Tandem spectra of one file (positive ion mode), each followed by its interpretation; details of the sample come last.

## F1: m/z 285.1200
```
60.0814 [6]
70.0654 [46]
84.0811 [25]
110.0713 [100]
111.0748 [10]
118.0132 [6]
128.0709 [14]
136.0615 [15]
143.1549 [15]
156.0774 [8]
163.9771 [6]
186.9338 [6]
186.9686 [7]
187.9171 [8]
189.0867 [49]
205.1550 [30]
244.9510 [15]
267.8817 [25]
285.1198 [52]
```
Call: Fragments with one fitting formula: 143.1549 C8H19N2+, 136.0615 C5H6N5+, 128.0709 C6H10NO2+, 110.0713 C5H8N3+, 84.0811 C5H10N+, 70.0654 C4H8N+, 60.0814 C3H10N+. Often a marker: 110.0713 (histidine immonium), 84.0811 (lysine or pipecolate immonium), 70.0654 (proline immonium); isomers are possible. tR 0.3 min.

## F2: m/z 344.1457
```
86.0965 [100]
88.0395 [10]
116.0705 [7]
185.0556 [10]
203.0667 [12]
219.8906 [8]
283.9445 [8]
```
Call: Tentative formulas, best first: C14H22N3O7+ 0.50. The first would be C14H21N3O7 as [M+H]+. If C14H22N3O7+: peaks explained: 203.0667 C7H11N2O5+, 185.0556 C7H9N2O4+, 116.0705 C5H10NO2+, 88.0395 C3H6NO2+, 86.0965 C5H12N+. tR 2.2 min.

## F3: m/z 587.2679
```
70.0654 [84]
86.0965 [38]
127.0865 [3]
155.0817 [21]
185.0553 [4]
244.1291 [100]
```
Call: Tentative composition C24H39N6O11+. tR 2.2 min.
Peaks: m/z 244.1291 C10H18N3O4+; m/z 185.0553 C7H9N2O4+; m/z 155.0817 C7H11N2O2+; m/z 86.0965 C5H12N+; m/z 70.0654 C4H8N+

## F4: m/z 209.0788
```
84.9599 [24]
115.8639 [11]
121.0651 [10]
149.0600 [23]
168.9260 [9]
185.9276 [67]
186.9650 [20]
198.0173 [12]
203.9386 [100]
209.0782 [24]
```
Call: Reads as inorganic or metal-containing ion. tR 2.4 min.

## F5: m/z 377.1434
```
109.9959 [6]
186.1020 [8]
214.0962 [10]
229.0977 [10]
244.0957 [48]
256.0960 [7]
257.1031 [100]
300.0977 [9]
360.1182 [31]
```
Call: Likely Riboflavin, Cc1cc2nc3c(=O)[nH]c(=O)nc-3n(CC(O)C(O)C(O)CO)c2cc1C (C17H20N4O6, [M+H]+). Likely class: Pteridines and derivatives. tR 3.0 min.
Peaks: m/z 360.1182 C17H18N3O6+ loss of NH3; m/z 300.0977 C15H14N3O4+ loss of C2H7NO2; m/z 257.1031 C13H13N4O2+; m/z 256.0960 C15H14NO3+; m/z 244.0957 C12H12N4O2+•; m/z 229.0977 C13H13N2O2+; m/z 186.1020 C11H12N3+
Ranked candidates for C17H20N4O6 [M+H]+: 80% Riboflavin, Cc1cc2nc3c(=O)[nH]c(=O)nc-3n(CC(O)C(O)C(O)CO)c2cc1C; 20% none of these

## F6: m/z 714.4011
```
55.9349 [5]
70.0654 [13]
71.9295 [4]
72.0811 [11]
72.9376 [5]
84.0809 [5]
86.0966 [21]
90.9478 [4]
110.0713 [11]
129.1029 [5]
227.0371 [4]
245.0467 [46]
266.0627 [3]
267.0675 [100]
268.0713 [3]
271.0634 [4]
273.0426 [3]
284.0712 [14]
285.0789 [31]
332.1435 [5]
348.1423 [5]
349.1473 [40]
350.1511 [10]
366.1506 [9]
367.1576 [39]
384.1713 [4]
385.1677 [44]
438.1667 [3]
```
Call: Fragments with one fitting formula: 129.1029 C6H13N2O+, 110.0713 C5H8N3+, 86.0966 C5H12N+, 84.0809 C5H10N+, 72.0811 C4H10N+, 70.0654 C4H8N+. Often a marker: 86.0966 (leucine or isoleucine immonium); isomers are possible. tR 4.4 min.

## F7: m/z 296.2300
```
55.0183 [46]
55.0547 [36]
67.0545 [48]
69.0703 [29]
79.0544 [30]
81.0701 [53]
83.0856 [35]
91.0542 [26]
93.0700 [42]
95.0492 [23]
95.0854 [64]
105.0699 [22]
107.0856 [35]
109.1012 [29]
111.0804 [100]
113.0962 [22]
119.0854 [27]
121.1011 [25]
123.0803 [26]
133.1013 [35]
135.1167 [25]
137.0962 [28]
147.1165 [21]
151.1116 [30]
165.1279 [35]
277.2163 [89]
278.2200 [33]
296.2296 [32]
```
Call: Composition C18H31O3+; not identified further. The selected precursor is its M+1 isotope peak. tR 4.6 min.

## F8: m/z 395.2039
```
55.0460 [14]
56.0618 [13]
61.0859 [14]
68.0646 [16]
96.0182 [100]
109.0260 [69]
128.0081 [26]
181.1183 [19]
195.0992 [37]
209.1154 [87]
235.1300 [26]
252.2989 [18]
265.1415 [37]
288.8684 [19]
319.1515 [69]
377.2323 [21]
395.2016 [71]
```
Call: Tentative formulas, best first: C19H32NaO7+ 0.27. tR 4.8 min.

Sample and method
Source: Mus musculus
MS platform: Q Exactive
Study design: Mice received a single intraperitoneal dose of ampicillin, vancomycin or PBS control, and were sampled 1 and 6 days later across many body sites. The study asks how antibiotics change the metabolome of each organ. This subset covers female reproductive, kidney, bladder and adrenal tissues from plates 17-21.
Sex: female
Method: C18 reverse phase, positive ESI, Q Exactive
Extract: methanol-water (1:1)
Material: kidney
Title: ABX 3D Mouse Plates 17-21
Repository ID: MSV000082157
